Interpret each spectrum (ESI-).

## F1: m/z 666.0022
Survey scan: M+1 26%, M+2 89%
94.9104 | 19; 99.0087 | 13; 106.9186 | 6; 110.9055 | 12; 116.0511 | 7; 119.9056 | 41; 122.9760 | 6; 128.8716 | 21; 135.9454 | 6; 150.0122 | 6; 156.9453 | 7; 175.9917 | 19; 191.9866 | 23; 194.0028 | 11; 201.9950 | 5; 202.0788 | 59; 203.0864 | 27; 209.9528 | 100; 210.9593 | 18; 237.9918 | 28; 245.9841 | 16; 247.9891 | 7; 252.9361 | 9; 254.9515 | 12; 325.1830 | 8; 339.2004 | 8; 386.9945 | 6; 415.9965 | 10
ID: Likely inorganic or metal-containing ion. (p = 0.80). tR 81 s. Collision energy 30.

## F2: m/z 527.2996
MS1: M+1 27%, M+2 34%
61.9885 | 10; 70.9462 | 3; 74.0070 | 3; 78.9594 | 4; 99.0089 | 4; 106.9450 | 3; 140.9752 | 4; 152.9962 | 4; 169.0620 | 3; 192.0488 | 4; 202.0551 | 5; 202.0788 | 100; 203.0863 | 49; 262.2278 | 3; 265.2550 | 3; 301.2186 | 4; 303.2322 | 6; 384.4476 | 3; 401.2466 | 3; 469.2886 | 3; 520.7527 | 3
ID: Ranked ion formulas (unconfirmed): C25H44N4O6P-, score 0.42; C26H44ClN4O5-, score 0.09. tR 91 s. Collision energy 30.

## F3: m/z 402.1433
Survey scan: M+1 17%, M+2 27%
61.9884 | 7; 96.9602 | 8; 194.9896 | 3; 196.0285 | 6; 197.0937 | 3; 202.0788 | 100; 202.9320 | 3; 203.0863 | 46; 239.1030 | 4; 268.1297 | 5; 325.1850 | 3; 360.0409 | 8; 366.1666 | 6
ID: Ranked ion formulas (unconfirmed): C16H25N3O7P-, score 0.28. tR 81 s. Collision energy 30.

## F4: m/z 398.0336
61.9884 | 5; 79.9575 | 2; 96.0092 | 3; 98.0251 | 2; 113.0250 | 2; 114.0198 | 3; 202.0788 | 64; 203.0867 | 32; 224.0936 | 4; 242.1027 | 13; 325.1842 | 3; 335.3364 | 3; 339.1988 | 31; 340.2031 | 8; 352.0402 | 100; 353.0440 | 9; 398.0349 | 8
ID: Ranked ion formulas (unconfirmed): C19H12NO7S-, score 0.27. The spectrum may be mixed. tR 83 s. Collision energy 30.

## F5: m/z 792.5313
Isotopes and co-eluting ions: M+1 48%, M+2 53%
168.0430 | 5; 202.0788 | 3; 224.0696 | 4; 253.2172 | 100 <C16H29O2->; 254.2204 | 10; 255.2327 | 5 <C16H31O2->; 279.2330 | 10 <C18H31O2->; 281.2485 | 82 <C18H33O2->; 282.2518 | 9; 478.2933 | 3; 506.3255 | 5; 742.5393 | 5
ID: Likely the lipid PC 34:2 (C42H80NO8P, [M+Cl]-). (p = 0.73). tR 99 s. Collision energy 30.

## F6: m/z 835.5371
92.9280 | 21; 140.9759 | 23; 142.9726 | 17; 152.9957 | 34 <C3H6O5P->; 202.0788 | 35; 203.0859 | 18; 223.0016 | 15 <C6H8O7P->; 241.0119 | 74 <C6H10O8P->; 253.2175 | 18 <C16H29O2->; 255.2329 | 58 <C16H31O2->; 281.2485 | 84 <C18H33O2->; 282.2520 | 17; 283.2644 | 36 <C18H35O2->; 297.0370 | 13 <C9H14O9P->; 391.2248 | 24 <C19H36O6P->; 435.4883 | 14; 460.9924 | 21; 461.9910 | 30; 462.9882 | 25; 463.9859 | 11; 487.4930 | 15; 488.4914 | 20; 489.4893 | 19; 490.4873 | 13; 497.6574 | 12; 515.9932 | 13; 553.2783 | 24 <C25H46O11P->; 835.5325 | 100 <C43H80O13P- precursor>
ID: C43H80O13P-; most likely C43H81O13P as [M-H]-. No structure assigned. Likely class: Glycerophospholipids. This scan alone may not settle the call. (p = 0.90) The spectrum may be mixed. tR 95 s. Collision energy 30.

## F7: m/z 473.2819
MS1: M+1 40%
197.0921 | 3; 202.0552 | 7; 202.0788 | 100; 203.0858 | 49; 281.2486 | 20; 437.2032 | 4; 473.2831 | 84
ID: Ranked ion formulas (unconfirmed): C28H42O4P-, score 0.31. tR 95 s. Collision energy 30.

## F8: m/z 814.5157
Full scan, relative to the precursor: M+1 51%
168.0432 | 9; 202.0788 | 15; 203.0863 | 8; 203.1806 | 4 <C15H23->; 224.0696 | 7; 227.2012 | 5 <C14H27O2->; 253.2173 | 23 <C16H29O2->; 254.2208 | 3; 255.2330 | 61 <C16H31O2->; 256.2357 | 5; 257.2275 | 20 <C19H29->; 258.2303 | 3; 259.2431 | 3; 275.2012 | 6 <C18H27O2->; 279.2334 | 2; 281.2488 | 6 <C18H33O2->; 301.2174 | 100 <C20H29O2->; 302.2208 | 15; 303.2328 | 38 <C20H31O2->; 304.2378 | 5; 329.2486 | 3; 478.2889 | 2; 480.3083 | 10; 764.5280 | 5
ID: Best ion formula, uncertain: C42H79ClNNaO8P-. Another ion of the same compound would help confirm this. (p = 0.67). tR 95 s. Collision energy 30.

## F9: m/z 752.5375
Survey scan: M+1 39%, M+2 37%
202.0788 | 5; 203.0862 | 2; 227.2016 | 2; 251.2012 | 2; 253.2172 | 100 <C16H29O2->; 254.2206 | 15; 255.2318 | 3; 303.2326 | 3; 448.3189 | 3; 464.3137 | 2; 466.3294 | 9; 702.5439 | 6
ID: Best ion formula, uncertain: C40H80ClNO7P-. (p = 0.58). tR 101 s. Collision energy 30.

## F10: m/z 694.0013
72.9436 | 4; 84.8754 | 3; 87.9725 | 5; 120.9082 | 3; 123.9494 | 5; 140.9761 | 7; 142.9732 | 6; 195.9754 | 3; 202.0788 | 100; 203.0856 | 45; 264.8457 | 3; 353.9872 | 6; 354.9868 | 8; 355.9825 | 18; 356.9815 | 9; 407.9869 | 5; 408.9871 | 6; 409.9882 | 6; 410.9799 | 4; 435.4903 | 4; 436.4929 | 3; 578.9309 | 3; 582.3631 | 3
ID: Likely inorganic or metal-containing ion. (p = 0.80) The spectrum may be mixed. tR 92 s. Collision energy 30.

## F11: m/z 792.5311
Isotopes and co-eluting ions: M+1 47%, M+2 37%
98.9698 | 2; 109.0433 | 2; 114.9941 | 3; 131.0990 | 2; 136.9961 | 2; 142.9966 | 3; 168.0433 | 4; 202.0553 | 6; 202.0788 | 92; 202.9772 | 3; 203.0860 | 44; 224.0706 | 5; 225.8913 | 2; 253.1837 | 5; 253.2172 | 100 <C16H29O2->; 254.2218 | 8; 255.2339 | 7 <C16H31O2->; 267.2339 | 5 <C17H31O2->; 279.2341 | 6; 281.2486 | 92 <C18H33O2->; 282.2533 | 12; 283.2653 | 4 <C18H35O2->; 303.2335 | 7 <C20H31O2->; 329.2520 | 8; 429.4286 | 2; 478.2958 | 3; 506.3283 | 5; 742.5438 | 4
ID: Likely the lipid PC 34:2 (C42H80NO8P, [M+Cl]-). (p = 0.71). tR 94 s. Collision energy 30.

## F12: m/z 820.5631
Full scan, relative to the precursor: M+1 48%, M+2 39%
168.0429 | 3; 202.0788 | 80; 203.0864 | 37; 279.2333 | 5 <C18H31O2->; 281.2487 | 100 <C18H33O2->; 282.2523 | 11; 506.3279 | 4; 770.5779 | 3
ID: Best ion formula, uncertain: C44H84ClNO8P-. (p = 0.51). tR 88 s. Collision energy 30.

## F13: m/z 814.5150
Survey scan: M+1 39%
168.0445 | 2; 202.0788 | 100; 203.0864 | 55; 253.2173 | 7 <C16H29O2->; 255.2333 | 17 <C16H31O2->; 257.2283 | 5 <C19H29->; 301.2170 | 22 <C20H29O2->; 302.2198 | 2; 303.2325 | 12 <C20H31O2->; 304.2366 | 2
ID: Best ion formula, uncertain: C42H79ClNNaO8P-. Another ion of the same compound would help confirm this. (p = 0.53). tR 90 s. Collision energy 30.

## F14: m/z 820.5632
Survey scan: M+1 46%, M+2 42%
168.0429 | 3; 202.0788 | 2; 224.0691 | 2; 279.2327 | 12 <C18H31O2->; 280.2361 | 4; 281.2482 | 100 <C18H33O2->; 282.2515 | 11; 506.3247 | 4; 770.5682 | 3
ID: Best ion formula, uncertain: C44H84ClNO8P-. (p = 0.51). tR 99 s. Collision energy 30.

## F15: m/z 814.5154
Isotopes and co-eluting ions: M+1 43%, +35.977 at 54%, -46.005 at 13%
94.9255 | 3; 168.0434 | 9; 195.1140 | 2; 202.0788 | 71; 203.0862 | 34; 224.0705 | 5; 227.2019 | 8 <C14H27O2->; 253.2175 | 23 <C16H29O2->; 254.2224 | 4; 255.2332 | 60 <C16H31O2->; 256.2370 | 4; 257.2269 | 22 <C19H29->; 258.2332 | 3; 259.2424 | 3; 275.2018 | 12 <C18H27O2->; 279.2345 | 5; 281.2496 | 8 <C18H33O2->; 283.9287 | 2; 301.2174 | 100 <C20H29O2->; 302.2227 | 11; 303.2334 | 34 <C20H31O2->; 304.2384 | 4; 329.2502 | 9; 381.2438 | 2; 478.2908 | 2; 480.3132 | 7; 764.5327 | 6
ID: Best ion formula, uncertain: C42H79ClNNaO8P-. Another ion of the same compound would help confirm this. (p = 0.72). tR 100 s. Collision energy 30.

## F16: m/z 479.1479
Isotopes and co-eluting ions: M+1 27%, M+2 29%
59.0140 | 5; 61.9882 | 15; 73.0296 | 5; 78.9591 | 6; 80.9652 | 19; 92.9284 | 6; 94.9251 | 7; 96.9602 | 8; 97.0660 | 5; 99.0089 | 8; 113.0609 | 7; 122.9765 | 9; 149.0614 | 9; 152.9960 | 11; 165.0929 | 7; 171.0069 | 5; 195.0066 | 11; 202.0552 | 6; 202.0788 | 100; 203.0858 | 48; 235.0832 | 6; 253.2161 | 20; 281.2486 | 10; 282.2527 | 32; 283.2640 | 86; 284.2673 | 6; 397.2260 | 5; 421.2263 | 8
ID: Best ion formula, uncertain: C24H28ClO8-. Another ion of the same compound would help confirm this. tR 80 s. Collision energy 30.

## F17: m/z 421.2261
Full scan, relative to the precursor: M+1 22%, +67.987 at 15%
61.9884 | 2; 80.9652 | 100 <HO3S->; 202.0788 | 17; 203.0867 | 9; 421.2239 | 14 <C20H37O7S- precursor>
ID: Likely Docusate, CCCCC(CC)COC(=O)CC(C(=O)OCC(CC)CCCC)S(=O)(=O)O or a close isomer (C20H38O7S, [M-H]-). (p = 0.81). tR 81 s. Collision energy 30.
Possible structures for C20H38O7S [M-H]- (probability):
  Docusate, CCCCC(CC)COC(=O)CC(C(=O)OCC(CC)CCCC)S(=O)(=O)O 27%
  1,4-dioctoxy-1,4-dioxobutane-2-sulfonic acid, CCCCCCCCOC(=O)CC(C(=O)OCCCCCCCC)S(=O)(=O)O 6%
  1,4-di(octan-4-yloxy)-1,4-dioxobutane-2-sulfonic acid, CCCCC(CCC)OC(=O)CC(C(=O)OC(CCC)CCCC)S(=O)(=O)O 5%
  2,3-bis(2-ethylhexyl)-2-sulfobutanedioic acid, CCCCC(CC)CC(C(=O)O)C(CC(CC)CCCC)(C(=O)O)S(=O)(=O)O 4%
  1,4-di(octan-3-yloxy)-1,4-dioxobutane-2-sulfonic acid, CCCCCC(CC)OC(=O)CC(C(=O)OC(CC)CCCCC)S(=O)(=O)O 4%
  not listed 54%

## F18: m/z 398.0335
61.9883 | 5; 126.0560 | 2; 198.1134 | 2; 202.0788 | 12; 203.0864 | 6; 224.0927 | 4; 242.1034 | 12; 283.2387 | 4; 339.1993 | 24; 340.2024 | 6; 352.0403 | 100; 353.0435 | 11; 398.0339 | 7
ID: Ranked ion formulas (unconfirmed): C19H12NO7S-, score 0.16. The spectrum may be mixed. tR 94 s. Collision energy 30.

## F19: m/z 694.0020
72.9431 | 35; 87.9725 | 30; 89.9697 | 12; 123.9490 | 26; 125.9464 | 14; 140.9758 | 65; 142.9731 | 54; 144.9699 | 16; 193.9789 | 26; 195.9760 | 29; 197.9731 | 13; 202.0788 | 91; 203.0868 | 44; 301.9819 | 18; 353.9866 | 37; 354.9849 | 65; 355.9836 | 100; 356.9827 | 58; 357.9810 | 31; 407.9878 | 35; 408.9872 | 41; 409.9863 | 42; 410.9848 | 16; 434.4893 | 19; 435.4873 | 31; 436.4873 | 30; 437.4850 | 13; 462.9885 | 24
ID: Likely inorganic or metal-containing ion. (p = 0.80) The spectrum may be mixed. tR 86 s. Collision energy 30.

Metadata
Instrument: Thermo Orbitrap Exploris 120
Sample metadata: run type: pooled QC; material: Tumor cells; chromatography: HILIC; ACQUITY UPLC BEH Amide (150 x 2.1 mm, 1.7 μm)
Project: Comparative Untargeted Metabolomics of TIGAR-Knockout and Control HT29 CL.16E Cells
